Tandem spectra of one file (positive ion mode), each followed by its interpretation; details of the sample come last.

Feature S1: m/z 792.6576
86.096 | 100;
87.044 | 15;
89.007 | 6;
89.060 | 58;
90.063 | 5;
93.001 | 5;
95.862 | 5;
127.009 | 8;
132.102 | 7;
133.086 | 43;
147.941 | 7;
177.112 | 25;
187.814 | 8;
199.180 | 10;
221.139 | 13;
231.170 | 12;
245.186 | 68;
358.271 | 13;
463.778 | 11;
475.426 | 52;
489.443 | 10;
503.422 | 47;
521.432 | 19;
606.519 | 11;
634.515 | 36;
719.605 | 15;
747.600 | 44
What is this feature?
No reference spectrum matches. Formula: undetermined. Losses from the precursor: C2H7N to 747.600. Fragments with one fitting formula: 132.102 C6H14NO2+, 89.060 C4H9O2+, 87.044 C4H7O2+, 86.096 C5H12N+. The spectrum may be mixed. It comes off at 339 s. CE 35.

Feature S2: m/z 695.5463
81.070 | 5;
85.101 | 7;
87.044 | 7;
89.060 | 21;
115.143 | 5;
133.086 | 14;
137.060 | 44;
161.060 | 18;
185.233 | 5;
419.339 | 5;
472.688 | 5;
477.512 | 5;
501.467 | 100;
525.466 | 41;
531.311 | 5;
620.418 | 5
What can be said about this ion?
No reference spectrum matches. Formula: undetermined. Fragments with one fitting formula: 89.060 C4H9O2+, 87.044 C4H7O2+, 85.101 C6H13+, 81.070 C6H9+. The spectrum may be mixed. It comes off at 342 s. CE 35.

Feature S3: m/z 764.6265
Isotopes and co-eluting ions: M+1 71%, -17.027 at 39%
86.096 | 100 C5H12N+;
89.060 | 5;
120.104 | 6;
132.102 | 8 C6H14NO2+;
132.994 | 7;
144.131 | 7;
155.118 | 9 C8H15N2O+;
199.180 | 19 C11H23N2O+;
227.175 | 14 C12H23N2O2+;
231.170 | 23 C11H23N2O3+;
233.052 | 13 C6H9N4O6+;
245.186 | 62 C12H25N2O3+;
363.742 | 11;
475.426 | 24 C30H55N2O2+;
503.154 | 10;
503.422 | 48 C31H55N2O3+;
521.430 | 15 C31H57N2O4+;
634.515 | 44 C37H68N3O5+;
693.574 | 10 C39H75N5O5+•;
719.603 | 21 C42H79N4O5+ loss of CH3NO;
747.599 | 26 C43H79N4O6+ loss of NH3
Which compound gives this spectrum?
Best ion formula, uncertain: C43H82N5O6+. It comes off at 339 s. CE 35.

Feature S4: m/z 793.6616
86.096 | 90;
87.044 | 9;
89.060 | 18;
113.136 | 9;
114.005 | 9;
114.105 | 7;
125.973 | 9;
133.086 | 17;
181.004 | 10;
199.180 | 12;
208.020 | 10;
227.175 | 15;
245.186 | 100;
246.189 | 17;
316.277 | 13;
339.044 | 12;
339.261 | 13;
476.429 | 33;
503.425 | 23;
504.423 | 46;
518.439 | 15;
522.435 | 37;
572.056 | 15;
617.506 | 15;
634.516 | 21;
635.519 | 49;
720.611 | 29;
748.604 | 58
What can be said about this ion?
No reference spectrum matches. Formula: undetermined. Losses from the precursor: C2H7N to 748.604. Fragments with one fitting formula: 89.060 C4H9O2+, 87.044 C4H7O2+, 86.096 C5H12N+. It comes off at 339 s. CE 35.

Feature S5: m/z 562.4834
73.028 | 3 C3H5O2+;
87.044 | 3 C4H7O2+;
89.059 | 8;
89.062 | 2;
93.094 | 2;
95.085 | 3 C7H11+;
109.908 | 2;
132.980 | 2;
133.086 | 8;
137.132 | 3 C10H17+;
177.112 | 2;
347.005 | 2;
498.188 | 2;
516.923 | 2;
526.461 | 6 C35H60NO2+ loss of 2 H2O;
544.472 | 18 C35H62NO3+ loss of H2O;
562.482 | 100 C35H64NO4+ precursor
Identity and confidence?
Best ion formula, uncertain: C35H64NO4+. The spectrum may be mixed. It comes off at 338 s. CE 35.
Structure candidates for C35H63NO4 [M+H]+, most likely first: 35-aminobacteriohopane-31,32,33,34-tetrol, CC(CC(O)C(O)C(O)C(O)CN)C1CCC2(C)C1CCC1(C)C2CCC2C3(C)CCCC(C)(C)C3CCC21C, p=27% | none of these, p=73%

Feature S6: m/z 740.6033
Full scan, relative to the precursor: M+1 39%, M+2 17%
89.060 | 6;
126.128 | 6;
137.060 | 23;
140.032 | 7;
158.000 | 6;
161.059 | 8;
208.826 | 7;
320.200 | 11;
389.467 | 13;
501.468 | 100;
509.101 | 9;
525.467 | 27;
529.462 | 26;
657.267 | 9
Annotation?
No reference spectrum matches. Formula: undetermined. Fragments with one fitting formula: 137.060 C8H9O2+, 89.060 C4H9O2+. It comes off at 340 s. CE 35.

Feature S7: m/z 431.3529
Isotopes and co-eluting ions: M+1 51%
71.060 | 8;
81.070 | 8 C6H9+;
90.977 | 11;
113.012 | 8;
114.090 | 8;
125.883 | 8;
127.868 | 7;
151.075 | 16 C9H11O2+;
164.921 | 15;
167.070 | 100 C9H11O3+;
179.071 | 12 C10H11O3+;
193.086 | 12 C11H13O3+;
207.101 | 14 C12H15O3+;
221.118 | 13 C13H17O3+;
266.892 | 12;
294.878 | 22;
402.813 | 10;
413.342 | 9 C28H45O2+ loss of H2O;
431.353 | 85 C28H47O3+ precursor
Best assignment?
Ion C28H47O3+, likely [M+H]+ of C28H46O3; structure open. This scan alone may not settle the call. It comes off at 339 s. CE 35.
Structure candidates for C28H46O3 [M+H]+, most likely first: CC(=CCC1=C(O)C(C)=C(C)C(=O)C1=O)CCCC(C)CCCC(C)CCCC(C)C, p=23% | CC1=C(C)C2=C(CCC(C)(CCCC(C)CCCC(C)CCCC(C)C)O2)C(=O)C1=O, p=17% | 2-hexadecyl-2,7,8-trimethyl-3,4-dihydrochromene-5,6-dione, CCCCCCCCCCCCCCCCC1(C)CCC2=C(O1)C(C)=C(C)C(=O)C2=O, p=3% | none of these, p=57%

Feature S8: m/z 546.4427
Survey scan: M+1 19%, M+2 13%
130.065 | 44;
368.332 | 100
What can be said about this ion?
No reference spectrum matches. Ranked ion formulas (unconfirmed): C36H56N3O+, score 0.67. Under C36H56N3O+: main product ions: 368.332 C26H42N+, 130.065 C9H8N+. It comes off at 340 s. CE 35.

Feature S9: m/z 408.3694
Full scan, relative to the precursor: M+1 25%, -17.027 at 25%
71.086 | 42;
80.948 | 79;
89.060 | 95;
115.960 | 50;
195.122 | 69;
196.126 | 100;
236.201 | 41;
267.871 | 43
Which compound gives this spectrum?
Best ion formula, uncertain: C22H50NO5+. This scan alone may not settle the call. It comes off at 338 s. CE 35.

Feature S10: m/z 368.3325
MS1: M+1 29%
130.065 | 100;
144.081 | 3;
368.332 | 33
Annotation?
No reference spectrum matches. Ranked ion formulas (unconfirmed): C26H42N+, score 0.33. Fragments with one fitting formula: 130.065 C9H8N+. It comes off at 341 s. CE 35.

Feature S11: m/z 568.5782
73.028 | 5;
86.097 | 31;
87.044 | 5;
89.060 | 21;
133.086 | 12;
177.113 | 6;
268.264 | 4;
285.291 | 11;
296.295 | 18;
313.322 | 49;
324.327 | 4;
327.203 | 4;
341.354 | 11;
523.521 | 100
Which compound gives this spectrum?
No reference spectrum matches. Formula: undetermined. Losses from the precursor: C2H7N to 523.521. Fragments with one fitting formula: 89.060 C4H9O2+, 86.097 C5H12N+, 73.028 C3H5O2+. The spectrum may be mixed. It comes off at 338 s. CE 35.

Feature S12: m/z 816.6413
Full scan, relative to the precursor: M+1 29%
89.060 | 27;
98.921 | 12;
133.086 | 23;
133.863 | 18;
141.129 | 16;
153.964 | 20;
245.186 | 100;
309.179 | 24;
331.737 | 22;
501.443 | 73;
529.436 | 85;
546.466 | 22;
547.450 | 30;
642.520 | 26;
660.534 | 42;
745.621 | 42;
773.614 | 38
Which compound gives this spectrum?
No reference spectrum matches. Formula: undetermined. Fragments with one fitting formula: 89.060 C4H9O2+. It comes off at 338 s. CE 35.

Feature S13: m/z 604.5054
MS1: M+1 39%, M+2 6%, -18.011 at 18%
132.077 | 1 C4H10N3O2+;
544.473 | 1 C35H62NO3+ loss of CH4N2O;
586.494 | 2 C36H64N3O3+ loss of H2O;
604.505 | 100 C36H66N3O4+ precursor
Annotation?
Best ion formula, uncertain: C36H66N3O4+. Another ion of the same compound would help confirm this. It comes off at 340 s. CE 35.

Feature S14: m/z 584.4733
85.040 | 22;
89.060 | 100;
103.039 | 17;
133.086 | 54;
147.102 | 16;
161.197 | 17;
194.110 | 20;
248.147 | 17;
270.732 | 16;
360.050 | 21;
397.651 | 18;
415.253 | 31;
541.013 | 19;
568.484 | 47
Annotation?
Ion C30H66NO9+, likely [M+NH4]+ of C30H62O9; structure open. The spectrum may be mixed. It comes off at 340 s. CE 35.

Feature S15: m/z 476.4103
85.101 | 7 C6H13+;
89.060 | 33;
93.886 | 7;
93.890 | 7;
133.086 | 34;
151.076 | 10 C9H11O2+;
165.091 | 7 C10H13O2+;
167.070 | 34 C9H11O3+;
177.112 | 15;
329.951 | 6;
344.337 | 7;
413.345 | 9;
431.353 | 100 C28H47O3+ loss of C2H7N;
441.032 | 7;
455.554 | 8;
459.281 | 13;
464.536 | 6
Annotation?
Best ion formula, uncertain: C30H54NO3+. The call may need more than this one scan. The spectrum may be mixed. It comes off at 338 s. CE 35.

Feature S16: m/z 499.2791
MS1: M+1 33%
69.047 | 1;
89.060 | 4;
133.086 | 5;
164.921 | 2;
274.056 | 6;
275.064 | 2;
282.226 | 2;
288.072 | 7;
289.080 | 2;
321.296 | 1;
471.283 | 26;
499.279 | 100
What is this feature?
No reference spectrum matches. Formula: undetermined. Losses from the precursor: CO to 471.283. Fragments with one fitting formula: 89.060 C4H9O2+. It comes off at 339 s. CE 35.

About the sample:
Species: Homo sapiens
Mass spectrometer: Obitrap ID-X Tribrid
Study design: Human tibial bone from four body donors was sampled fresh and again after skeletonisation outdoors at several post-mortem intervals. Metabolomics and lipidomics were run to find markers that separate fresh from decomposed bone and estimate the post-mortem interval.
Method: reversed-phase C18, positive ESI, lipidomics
Material: tibial bone
Time: 834 days post-mortem
Decomposition stage: Skeletonised
Clinical group: deceased body donor
Project: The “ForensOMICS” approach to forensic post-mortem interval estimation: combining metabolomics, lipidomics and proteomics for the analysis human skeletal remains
